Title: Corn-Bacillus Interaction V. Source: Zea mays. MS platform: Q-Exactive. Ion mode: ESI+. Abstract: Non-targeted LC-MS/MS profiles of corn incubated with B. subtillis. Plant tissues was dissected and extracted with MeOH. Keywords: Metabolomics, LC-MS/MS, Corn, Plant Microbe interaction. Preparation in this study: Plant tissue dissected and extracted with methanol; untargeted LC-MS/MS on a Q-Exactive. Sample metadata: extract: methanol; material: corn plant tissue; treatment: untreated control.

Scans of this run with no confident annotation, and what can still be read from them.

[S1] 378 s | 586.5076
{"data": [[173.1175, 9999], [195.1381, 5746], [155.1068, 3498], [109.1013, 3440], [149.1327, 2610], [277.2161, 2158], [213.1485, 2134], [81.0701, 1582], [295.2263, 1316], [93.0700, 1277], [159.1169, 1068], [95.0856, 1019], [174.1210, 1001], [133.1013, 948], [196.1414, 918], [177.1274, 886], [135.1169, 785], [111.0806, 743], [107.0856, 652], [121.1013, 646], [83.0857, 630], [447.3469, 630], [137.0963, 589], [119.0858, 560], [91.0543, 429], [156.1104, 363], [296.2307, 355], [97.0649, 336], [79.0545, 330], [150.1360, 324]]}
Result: Tentative formulas, best first: C34H68NO6+ (score 0.37, explains 93%). Low-mass fragments fit 159.1169 C12H15+, 149.1327 C11H17+, 137.0963 C9H13O+, 135.1169 C10H15+, 133.1013 C10H13+, 121.1013 C9H13+, 119.0858 C9H11+, 111.0806 C7H11O+, 109.1013 C8H13+, 107.0856 C8H11+, 95.0856 C7H11+, 93.0700 C7H9+, 83.0857 C6H11+, 81.0701 C6H9+.

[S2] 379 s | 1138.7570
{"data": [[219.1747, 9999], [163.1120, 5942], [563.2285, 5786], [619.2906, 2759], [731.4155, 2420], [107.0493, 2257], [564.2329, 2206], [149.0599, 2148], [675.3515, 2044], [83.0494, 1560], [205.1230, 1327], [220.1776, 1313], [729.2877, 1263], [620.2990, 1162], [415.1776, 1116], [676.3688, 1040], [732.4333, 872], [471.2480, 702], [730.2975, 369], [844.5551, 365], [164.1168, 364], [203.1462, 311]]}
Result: Tentative composition C69H104NO12+.
Peak assignments: m/z 83.0494 C5H7O+; m/z 107.0493 C7H7O+; m/z 149.0599 C9H9O2+; m/z 163.1120 C11H15O+; m/z 205.1230 C13H17O2+; m/z 219.1747 C15H23O+; m/z 675.3515 C40H51O9+; m/z 676.3688 C36H54NO11+; m/z 729.2877 C41H45O12+; m/z 731.4155 C44H59O9+; m/z 732.4333 C40H62NO11+
Possible structures for C69H100O12 [M+NH4]+ (probability): CC(C)(C)c1cc(CCC(=O)OC(OC(=O)CCc2cc(C(C)(C)C)c(O)c(C(C)(C)C)c2)(OC(=O)CCc2cc(C(C)(C)C)c(O)c(C(C)(C)C)c2)OC(=O)CCc2cc(C(C)(C)C)c(O)c(C(C)(C)C)c2)cc(C(C)(C)C)c1O 0.11; CC(C)(C)c1cc(CCC(=O)OCC(COC(=O)CCc2cc(C(C)(C)C)c(O)c(C(C)(C)C)c2)(COC(=O)CCc2cc(C(C)(C)C)c(O)c(C(C)(C)C)c2)COC(=O)CCc2cc(C(C)(C)C)c(O)c(C(C)(C)C)c2)ccc1O 0.09; none of these 0.80

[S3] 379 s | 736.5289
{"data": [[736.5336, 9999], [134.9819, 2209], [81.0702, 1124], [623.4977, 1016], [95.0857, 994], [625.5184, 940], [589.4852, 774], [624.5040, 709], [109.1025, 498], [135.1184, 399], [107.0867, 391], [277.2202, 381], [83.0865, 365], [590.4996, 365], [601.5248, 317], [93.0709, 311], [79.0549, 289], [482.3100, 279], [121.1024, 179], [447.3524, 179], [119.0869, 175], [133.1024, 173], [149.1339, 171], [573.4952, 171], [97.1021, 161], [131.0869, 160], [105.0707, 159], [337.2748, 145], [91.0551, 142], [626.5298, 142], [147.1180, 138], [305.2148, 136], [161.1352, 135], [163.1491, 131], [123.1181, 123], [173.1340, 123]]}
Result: Low-mass fragments fit 163.1491 C12H19+, 105.0707 C8H9+, 97.1021 C7H13+, 95.0857 C7H11+, 91.0551 C7H7+, 83.0865 C6H11+, 81.0702 C6H9+, 79.0549 C6H7+.

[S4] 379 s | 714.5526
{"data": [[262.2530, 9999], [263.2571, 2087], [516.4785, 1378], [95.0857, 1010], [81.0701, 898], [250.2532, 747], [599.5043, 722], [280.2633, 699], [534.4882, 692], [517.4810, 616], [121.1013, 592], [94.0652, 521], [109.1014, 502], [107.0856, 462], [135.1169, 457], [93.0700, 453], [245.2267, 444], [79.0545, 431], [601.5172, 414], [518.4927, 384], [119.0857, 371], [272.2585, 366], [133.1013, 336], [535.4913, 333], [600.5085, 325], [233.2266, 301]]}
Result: A weak lead: HexCer 34:2;O3, C40H75NO9, [M+H]+.
Peak assignments: m/z 79.0545 C6H7+; m/z 81.0701 C6H9+; m/z 93.0700 C7H9+; m/z 94.0652 C6H8N+; m/z 95.0857 C7H11+; m/z 107.0856 C8H11+; m/z 109.1014 C8H13+; m/z 121.1013 C9H13+; m/z 135.1169 C10H15+; m/z 245.2267 C18H29+; m/z 250.2532 C17H32N+; m/z 262.2530 C18H32N+; m/z 280.2633 C18H34NO+; m/z 516.4785 C34H62NO2+; m/z 534.4882 C34H64NO3+; m/z 599.5043 C39H67O4+; m/z 601.5172 C39H69O4+

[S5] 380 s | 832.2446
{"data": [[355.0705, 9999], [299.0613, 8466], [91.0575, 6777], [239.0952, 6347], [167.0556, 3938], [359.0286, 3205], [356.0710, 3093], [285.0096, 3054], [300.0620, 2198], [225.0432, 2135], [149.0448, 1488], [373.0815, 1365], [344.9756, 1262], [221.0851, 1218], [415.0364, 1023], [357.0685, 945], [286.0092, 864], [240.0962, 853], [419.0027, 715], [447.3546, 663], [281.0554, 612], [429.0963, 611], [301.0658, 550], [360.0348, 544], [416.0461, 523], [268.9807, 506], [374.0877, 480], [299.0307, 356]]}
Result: Likely siloxane background ion.

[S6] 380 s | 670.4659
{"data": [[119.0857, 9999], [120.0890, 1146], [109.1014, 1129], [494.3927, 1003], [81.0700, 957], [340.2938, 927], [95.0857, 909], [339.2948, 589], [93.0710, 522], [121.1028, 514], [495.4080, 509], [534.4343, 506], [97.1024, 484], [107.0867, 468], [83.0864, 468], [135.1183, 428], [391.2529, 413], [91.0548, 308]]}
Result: Low-mass fragments fit 119.0857 C9H11+, 109.1014 C8H13+, 95.0857 C7H11+, 81.0700 C6H9+.

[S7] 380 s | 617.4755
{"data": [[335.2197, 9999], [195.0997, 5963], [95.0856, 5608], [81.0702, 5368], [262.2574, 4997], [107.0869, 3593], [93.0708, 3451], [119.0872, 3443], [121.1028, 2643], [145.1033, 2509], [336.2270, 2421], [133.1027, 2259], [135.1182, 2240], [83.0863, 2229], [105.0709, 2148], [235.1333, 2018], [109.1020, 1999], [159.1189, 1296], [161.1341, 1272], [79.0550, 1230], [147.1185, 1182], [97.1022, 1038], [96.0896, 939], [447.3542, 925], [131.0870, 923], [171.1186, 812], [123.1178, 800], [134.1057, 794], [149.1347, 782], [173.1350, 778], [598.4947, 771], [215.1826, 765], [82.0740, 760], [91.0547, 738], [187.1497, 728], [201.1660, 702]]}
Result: Tentative composition C36H66NaO6+.
Peak assignments: m/z 79.0550 C6H7+; m/z 81.0702 C6H9+; m/z 83.0863 C6H11+; m/z 91.0547 C7H7+; m/z 93.0708 C7H9+; m/z 95.0856 C7H11+; m/z 97.1022 C7H13+; m/z 105.0709 C8H9+; m/z 109.1020 C8H13+; m/z 123.1178 C9H15+; m/z 195.0997 C9H16NaO3+; m/z 235.1333 C14H19O3+; m/z 335.2197 C18H32NaO4+

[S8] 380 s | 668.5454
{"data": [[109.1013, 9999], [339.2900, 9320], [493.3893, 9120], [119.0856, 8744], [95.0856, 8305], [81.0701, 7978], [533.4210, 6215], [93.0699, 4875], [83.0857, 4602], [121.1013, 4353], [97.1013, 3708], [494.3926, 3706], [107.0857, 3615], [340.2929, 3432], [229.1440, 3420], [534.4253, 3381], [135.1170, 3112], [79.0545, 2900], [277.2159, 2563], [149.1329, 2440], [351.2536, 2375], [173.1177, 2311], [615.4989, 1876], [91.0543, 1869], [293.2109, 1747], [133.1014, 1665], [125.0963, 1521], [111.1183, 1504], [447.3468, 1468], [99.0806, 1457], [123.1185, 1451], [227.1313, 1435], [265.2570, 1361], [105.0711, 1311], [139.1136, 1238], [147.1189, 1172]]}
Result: Tentative composition C39H74NO7+.
Peak assignments: m/z 79.0545 C6H7+; m/z 81.0701 C6H9+; m/z 83.0857 C6H11+; m/z 91.0543 C7H7+; m/z 93.0699 C7H9+; m/z 95.0856 C7H11+; m/z 97.1013 C7H13+; m/z 99.0806 C6H11O+; m/z 107.0857 C8H11+; m/z 109.1013 C8H13+; m/z 119.0856 C9H11+; m/z 121.1013 C9H13+; m/z 125.0963 C8H13O+; m/z 133.1014 C10H13+; m/z 135.1170 C10H15+; m/z 149.1329 C11H17+; m/z 173.1177 C9H17O3+; m/z 227.1313 C15H17NO+•; m/z 229.1440 C12H21O4+; m/z 277.2159 C18H29O2+; m/z 293.2109 C18H29O3+; m/z 339.2900 C21H39O3+; m/z 351.2536 C21H35O4+; m/z 493.3893 C30H53O5+; m/z 534.4253 C33H58O5+•; m/z 615.4989 C39H67O5+ (loss of 2 H2O + NH3)

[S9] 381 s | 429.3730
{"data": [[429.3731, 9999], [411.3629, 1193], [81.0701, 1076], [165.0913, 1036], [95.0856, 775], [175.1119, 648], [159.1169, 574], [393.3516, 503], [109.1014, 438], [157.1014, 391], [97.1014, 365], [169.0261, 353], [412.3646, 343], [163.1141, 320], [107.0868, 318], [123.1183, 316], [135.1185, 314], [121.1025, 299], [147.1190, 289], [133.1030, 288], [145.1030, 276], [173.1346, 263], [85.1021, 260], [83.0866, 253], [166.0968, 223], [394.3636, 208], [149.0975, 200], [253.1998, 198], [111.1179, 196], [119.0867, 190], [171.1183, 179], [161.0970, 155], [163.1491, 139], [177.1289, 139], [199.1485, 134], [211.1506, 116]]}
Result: [M+H]+ of C29H48O2; a weak lead is CCC(CCC(C)C1CCC2C3C(=O)C=C4CC(O)CCC4(C)C3CCC12C)C(C)C or something close to it.
Peak assignments: m/z 81.0701 C6H9+; m/z 85.1021 C6H13+; m/z 95.0856 C7H11+; m/z 97.1014 C7H13+; m/z 109.1014 C8H13+; m/z 111.1179 C8H15+; m/z 157.1014 C12H13+; m/z 159.1169 C12H15+; m/z 161.0970 C11H13O+; m/z 163.1491 C12H19+; m/z 165.0913 C10H13O2+; m/z 175.1119 C12H15O+; m/z 199.1485 C15H19+; m/z 393.3516 C29H45+ (loss of 2 H2O); m/z 411.3629 C29H47O+ (loss of H2O); m/z 429.3731 C29H49O2+ (precursor)
Possible structures for C29H48O2 [M+H]+ (probability): CCC(CCC(C)C1CCC2C3C(=O)C=C4CC(O)CCC4(C)C3CCC12C)C(C)C 0.36; Stigmastane-3,6-dione, CCC(CCC(C)C1CCC2C3CC(=O)C4CC(=O)CCC4(C)C3CCC12C)C(C)C 0.05; CCC(CCC(C)C1CCC2C3C(C=O)=C4CC(O)CCC4(C)C3CCC12C)C(C)C 0.05; CCC(CCC(C)C1CCC2C3C(=O)C(=O)C4CCCCC4(C)C3CCC12C)C(C)C 0.04; CC(C)C(CCO)CCC(C)C1CCC2C3C(=O)C=C4CCCCC4(C)C3CCC12C 0.03; none of these 0.47

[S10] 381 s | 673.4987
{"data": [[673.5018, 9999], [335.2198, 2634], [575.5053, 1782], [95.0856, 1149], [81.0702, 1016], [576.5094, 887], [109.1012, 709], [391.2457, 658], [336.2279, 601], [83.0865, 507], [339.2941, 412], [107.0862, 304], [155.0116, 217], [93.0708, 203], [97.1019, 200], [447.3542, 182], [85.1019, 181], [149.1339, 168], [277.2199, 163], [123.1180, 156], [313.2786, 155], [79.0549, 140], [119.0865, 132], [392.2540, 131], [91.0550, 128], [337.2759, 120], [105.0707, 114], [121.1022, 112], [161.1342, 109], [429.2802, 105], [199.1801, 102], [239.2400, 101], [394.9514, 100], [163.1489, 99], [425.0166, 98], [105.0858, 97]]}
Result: Tentative composition C39H70NaO7+.
Peak assignments: m/z 79.0549 C6H7+; m/z 81.0702 C6H9+; m/z 83.0865 C6H11+; m/z 85.1019 C6H13+; m/z 91.0550 C7H7+; m/z 93.0708 C7H9+; m/z 95.0856 C7H11+; m/z 97.1019 C7H13+; m/z 105.0707 C8H9+; m/z 107.0862 C8H11+; m/z 109.1012 C8H13+; m/z 119.0865 C9H11+; m/z 121.1022 C9H13+; m/z 335.2198 C18H32NaO4+; m/z 391.2457 C21H36NaO5+; m/z 575.5053 C37H67O4+ (loss of C2H3NaO3); m/z 673.5018 C39H70NaO7+ (precursor)

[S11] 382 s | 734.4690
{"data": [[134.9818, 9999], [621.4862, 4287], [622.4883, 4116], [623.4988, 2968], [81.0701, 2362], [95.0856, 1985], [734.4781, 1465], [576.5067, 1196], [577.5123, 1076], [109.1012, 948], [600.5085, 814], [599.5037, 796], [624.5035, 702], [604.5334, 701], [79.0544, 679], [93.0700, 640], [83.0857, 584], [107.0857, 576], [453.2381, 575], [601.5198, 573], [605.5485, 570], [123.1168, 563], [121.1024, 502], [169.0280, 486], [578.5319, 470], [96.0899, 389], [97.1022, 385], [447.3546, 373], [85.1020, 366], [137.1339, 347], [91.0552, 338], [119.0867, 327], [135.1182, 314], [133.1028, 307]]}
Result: Tentative composition C39H70NNaO8P+. This ion alone may not settle the call.
Peak assignments: m/z 79.0544 C6H7+; m/z 81.0701 C6H9+; m/z 83.0857 C6H11+; m/z 93.0700 C7H9+; m/z 95.0856 C7H11+; m/z 107.0857 C8H11+; m/z 109.1012 C8H13+; m/z 123.1168 C9H15+; m/z 134.9818 CH5NaO4P+; m/z 601.5198 C37H70NaO4+; m/z 604.5334 C38H70NO4+; m/z 734.4781 C39H70NNaO8P+ (precursor)

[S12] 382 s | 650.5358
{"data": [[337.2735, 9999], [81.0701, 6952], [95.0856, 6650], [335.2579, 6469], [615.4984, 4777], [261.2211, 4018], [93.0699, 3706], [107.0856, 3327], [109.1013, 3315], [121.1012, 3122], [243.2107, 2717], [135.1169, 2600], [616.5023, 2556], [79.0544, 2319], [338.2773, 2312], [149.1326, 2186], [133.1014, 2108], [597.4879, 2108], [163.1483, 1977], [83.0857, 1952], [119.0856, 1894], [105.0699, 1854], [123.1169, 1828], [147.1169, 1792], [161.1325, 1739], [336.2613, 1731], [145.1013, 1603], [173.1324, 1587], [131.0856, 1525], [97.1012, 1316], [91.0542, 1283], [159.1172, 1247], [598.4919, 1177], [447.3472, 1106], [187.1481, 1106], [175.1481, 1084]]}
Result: Tentative composition C39H72NO6+.
Peak assignments: m/z 79.0544 C6H7+; m/z 81.0701 C6H9+; m/z 83.0857 C6H11+; m/z 91.0542 C7H7+; m/z 93.0699 C7H9+; m/z 95.0856 C7H11+; m/z 97.1012 C7H13+; m/z 105.0699 C8H9+; m/z 107.0856 C8H11+; m/z 109.1013 C8H13+; m/z 119.0856 C9H11+; m/z 121.1012 C9H13+; m/z 123.1169 C9H15+; m/z 131.0856 C10H11+; m/z 133.1014 C10H13+; m/z 135.1169 C10H15+; m/z 145.1013 C11H13+; m/z 147.1169 C11H15+; m/z 149.1326 C11H17+; m/z 159.1172 C12H15+; m/z 161.1325 C12H17+; m/z 163.1483 C12H19+; m/z 173.1324 C13H17+; m/z 175.1481 C13H19+; m/z 187.1481 C14H19+; m/z 243.2107 C18H27+; m/z 261.2211 C18H29O+; m/z 335.2579 C21H35O3+; m/z 337.2735 C21H37O3+; m/z 447.3472 C28H47O4+; m/z 597.4879 C39H65O4+ (loss of 2 H2O + NH3); m/z 615.4984 C39H67O5+ (loss of H2O + NH3)

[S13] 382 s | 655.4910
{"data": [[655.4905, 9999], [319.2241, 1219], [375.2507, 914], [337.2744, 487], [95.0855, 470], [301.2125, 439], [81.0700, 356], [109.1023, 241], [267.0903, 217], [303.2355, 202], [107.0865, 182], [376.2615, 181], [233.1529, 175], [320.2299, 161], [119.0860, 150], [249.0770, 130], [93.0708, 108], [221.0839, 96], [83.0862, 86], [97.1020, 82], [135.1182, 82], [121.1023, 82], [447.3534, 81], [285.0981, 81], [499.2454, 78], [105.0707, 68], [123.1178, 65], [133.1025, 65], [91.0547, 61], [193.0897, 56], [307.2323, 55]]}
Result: Tentative composition C39H68NaO6+.
Peak assignments: m/z 81.0700 C6H9+; m/z 83.0862 C6H11+; m/z 91.0547 C7H7+; m/z 93.0708 C7H9+; m/z 95.0855 C7H11+; m/z 97.1020 C7H13+; m/z 105.0707 C8H9+; m/z 107.0865 C8H11+; m/z 119.0860 C9H11+; m/z 121.1023 C9H13+; m/z 123.1178 C9H15+; m/z 233.1529 C15H21O2+; m/z 249.0770 C13H13O5+; m/z 301.2125 C18H30NaO2+; m/z 319.2241 C18H32NaO3+; m/z 337.2744 C21H37O3+; m/z 375.2507 C21H36NaO4+; m/z 376.2615 C23H36O4+•; m/z 655.4905 C39H68NaO6+ (precursor)

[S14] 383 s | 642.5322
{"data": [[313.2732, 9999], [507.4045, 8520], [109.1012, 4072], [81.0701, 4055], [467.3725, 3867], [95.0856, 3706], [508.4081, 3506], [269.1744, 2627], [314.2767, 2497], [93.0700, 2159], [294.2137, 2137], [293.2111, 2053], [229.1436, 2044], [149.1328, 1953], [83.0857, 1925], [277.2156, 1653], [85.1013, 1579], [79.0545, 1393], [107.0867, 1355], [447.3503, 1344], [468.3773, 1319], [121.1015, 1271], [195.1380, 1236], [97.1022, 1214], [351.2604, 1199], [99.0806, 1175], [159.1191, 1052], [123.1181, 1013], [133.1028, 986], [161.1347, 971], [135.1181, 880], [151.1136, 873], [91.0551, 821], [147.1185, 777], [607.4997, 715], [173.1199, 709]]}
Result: Tentative composition C37H72NO7+.
Peak assignments: m/z 79.0545 C6H7+; m/z 81.0701 C6H9+; m/z 83.0857 C6H11+; m/z 85.1013 C6H13+; m/z 91.0551 C7H7+; m/z 93.0700 C7H9+; m/z 95.0856 C7H11+; m/z 97.1022 C7H13+; m/z 99.0806 C6H11O+; m/z 109.1012 C8H13+; m/z 121.1015 C9H13+; m/z 149.1328 C11H17+; m/z 195.1380 C12H19O2+; m/z 229.1436 C12H21O4+; m/z 269.1744 C15H25O4+; m/z 277.2156 C18H29O2+; m/z 293.2111 C18H29O3+; m/z 313.2732 C19H37O3+; m/z 467.3725 C28H51O5+

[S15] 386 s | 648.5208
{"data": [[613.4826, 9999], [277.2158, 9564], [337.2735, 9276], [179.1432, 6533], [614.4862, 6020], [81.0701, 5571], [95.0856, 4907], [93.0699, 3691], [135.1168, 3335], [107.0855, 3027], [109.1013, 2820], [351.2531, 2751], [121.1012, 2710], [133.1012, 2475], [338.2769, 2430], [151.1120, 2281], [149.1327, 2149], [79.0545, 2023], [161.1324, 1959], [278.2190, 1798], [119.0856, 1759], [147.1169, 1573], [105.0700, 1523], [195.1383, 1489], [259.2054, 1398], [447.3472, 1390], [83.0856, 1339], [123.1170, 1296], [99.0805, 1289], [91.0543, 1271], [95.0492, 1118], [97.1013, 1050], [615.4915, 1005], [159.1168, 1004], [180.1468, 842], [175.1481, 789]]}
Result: Tentative composition C39H70NO6+.
Peak assignments: m/z 79.0545 C6H7+; m/z 81.0701 C6H9+; m/z 83.0856 C6H11+; m/z 91.0543 C7H7+; m/z 93.0699 C7H9+; m/z 95.0492 C6H7O+; m/z 95.0856 C7H11+; m/z 97.1013 C7H13+; m/z 99.0805 C6H11O+; m/z 105.0700 C8H9+; m/z 107.0855 C8H11+; m/z 109.1013 C8H13+; m/z 119.0856 C9H11+; m/z 121.1012 C9H13+; m/z 123.1170 C9H15+; m/z 133.1012 C10H13+; m/z 135.1168 C10H15+; m/z 147.1169 C11H15+; m/z 149.1327 C11H17+; m/z 151.1120 C10H15O+; m/z 159.1168 C12H15+; m/z 161.1324 C12H17+; m/z 175.1481 C13H19+; m/z 179.1432 C12H19O+; m/z 195.1383 C12H19O2+; m/z 259.2054 C18H27O+; m/z 277.2158 C18H29O2+; m/z 337.2735 C21H37O3+; m/z 351.2531 C21H35O4+; m/z 447.3472 C28H47O4+; m/z 613.4826 C39H65O5+ (loss of H2O + NH3)

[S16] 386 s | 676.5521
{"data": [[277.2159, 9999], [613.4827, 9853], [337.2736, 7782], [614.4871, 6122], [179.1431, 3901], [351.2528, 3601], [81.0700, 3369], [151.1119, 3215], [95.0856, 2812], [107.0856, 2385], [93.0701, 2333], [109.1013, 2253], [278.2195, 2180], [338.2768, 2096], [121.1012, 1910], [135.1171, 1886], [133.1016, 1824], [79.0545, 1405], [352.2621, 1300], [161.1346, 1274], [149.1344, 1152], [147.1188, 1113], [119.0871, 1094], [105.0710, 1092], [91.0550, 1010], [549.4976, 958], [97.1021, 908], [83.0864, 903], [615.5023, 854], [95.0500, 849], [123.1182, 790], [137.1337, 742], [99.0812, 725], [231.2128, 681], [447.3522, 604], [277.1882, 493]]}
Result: Tentative composition C41H74NO6+.
Peak assignments: m/z 79.0545 C6H7+; m/z 81.0700 C6H9+; m/z 83.0864 C6H11+; m/z 91.0550 C7H7+; m/z 93.0701 C7H9+; m/z 95.0500 C6H7O+; m/z 95.0856 C7H11+; m/z 97.1021 C7H13+; m/z 99.0812 C6H11O+; m/z 107.0856 C8H11+; m/z 109.1013 C8H13+; m/z 121.1012 C9H13+; m/z 133.1016 C10H13+; m/z 135.1171 C10H15+; m/z 151.1119 C10H15O+; m/z 179.1431 C12H19O+; m/z 277.2159 C18H29O2+; m/z 337.2736 C21H37O3+; m/z 351.2528 C21H35O4+; m/z 352.2621 C24H34NO+; m/z 613.4827 C39H65O5+ (loss of C2H9NO); m/z 615.5023 C39H67O5+ (loss of C2H7NO)
